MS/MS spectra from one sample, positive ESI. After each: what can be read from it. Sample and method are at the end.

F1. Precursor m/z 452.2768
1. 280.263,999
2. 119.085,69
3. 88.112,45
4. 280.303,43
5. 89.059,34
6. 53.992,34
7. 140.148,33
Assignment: Tentative formulas, best first: C21H43NO7P+ 0.80. Top candidate: [M+H]+ of C21H42NO7P. Assuming C21H43NO7P+: fragments: 280.263 C18H34NO+, 119.085 C9H11+, 88.112 C5H14N+. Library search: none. The spectrum may be mixed. Observed at 92 s. CE 30.

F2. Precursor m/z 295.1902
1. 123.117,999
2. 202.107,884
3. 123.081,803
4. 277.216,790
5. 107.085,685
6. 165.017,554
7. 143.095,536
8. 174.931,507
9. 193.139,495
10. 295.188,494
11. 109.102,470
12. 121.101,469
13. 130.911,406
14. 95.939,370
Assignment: Composition C17H27O4+; not identified further. This scan alone may not settle the call. The spectrum may be mixed. Observed at 92 s. CE 30.

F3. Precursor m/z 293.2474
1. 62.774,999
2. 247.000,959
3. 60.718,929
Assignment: Best ion formula, uncertain: C19H33O2+. This scan alone may not settle the call. Much of the strong signal is not assigned to this ion. The spectrum may be mixed. Observed at 92 s. CE 30.

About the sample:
Organism or sample type: Caenorhabditis elegans
MS platform: Thermo Orbitrap ID-X Tribrid
Run details: method: positive mode lipidomics, C18; time: day 1 adult; material: whole worms (day 1 adults); medium: NGM plates with OP50, 51 mM NaCl; genotype: osm-8(dr170) ptr-23(dr180) double mutant; sample source: C.Elegans tissue
Project: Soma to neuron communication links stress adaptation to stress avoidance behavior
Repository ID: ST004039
